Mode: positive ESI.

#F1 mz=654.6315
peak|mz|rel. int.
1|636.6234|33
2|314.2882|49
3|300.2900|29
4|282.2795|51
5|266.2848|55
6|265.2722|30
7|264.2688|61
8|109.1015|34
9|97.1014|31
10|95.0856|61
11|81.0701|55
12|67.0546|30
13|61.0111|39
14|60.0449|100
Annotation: Probably Cer 41:1;O3, C41H81NO4, as [M+H]+. The selected precursor is its M+2 isotope peak. Confidence 0.80. It comes off at 7.1 min.

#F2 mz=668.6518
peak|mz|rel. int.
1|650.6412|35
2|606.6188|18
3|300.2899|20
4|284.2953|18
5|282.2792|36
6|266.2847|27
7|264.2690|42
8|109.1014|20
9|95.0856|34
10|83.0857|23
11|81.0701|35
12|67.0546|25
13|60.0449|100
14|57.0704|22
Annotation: Mass differences fit H2O to 650.6412. By mass alone: 109.1014 C8H13+, 95.0856 C7H11+, 83.0857 C6H11+, 81.0701 C6H9+, 67.0546 C5H7+, 60.0449 C2H6NO+, 57.0704 C4H9+. No confident formula. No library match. It comes off at 7.1 min.

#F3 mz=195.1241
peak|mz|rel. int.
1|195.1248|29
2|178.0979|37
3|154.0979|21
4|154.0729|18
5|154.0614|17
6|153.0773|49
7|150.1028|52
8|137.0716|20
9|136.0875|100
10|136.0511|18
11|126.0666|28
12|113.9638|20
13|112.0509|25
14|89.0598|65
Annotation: Ion formula probably C9H15N4O+. This ion alone may not settle the call. Confidence 0.87. It comes off at 7.1 min.
Assigned peaks: 112.0509 C4H6N3O+ (C5H9N lost); 126.0666 C5H8N3O+ (C4H7N lost); 136.0511 C6H6N3O+ (C3H9N lost); 136.0875 C7H10N3+ (C2H5NO lost); 137.0716 C7H9N2O+ (C2H6N2 lost); 150.1028 C8H12N3+ (CH3NO lost); 153.0773 C6H9N4O+ (C3H6 lost); 154.0979 C7H12N3O+ (C2H3N lost); 178.0979 C9H12N3O+ (NH3 lost); 195.1248 C9H15N4O+ (precursor)

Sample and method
Sample origin: Mus musculus
Acquired on: Q-Exactive
Study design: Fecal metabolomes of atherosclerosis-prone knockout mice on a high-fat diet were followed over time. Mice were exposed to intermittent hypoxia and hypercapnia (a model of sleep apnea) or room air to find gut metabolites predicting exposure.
Material: feces
Dataset: assorted dataset
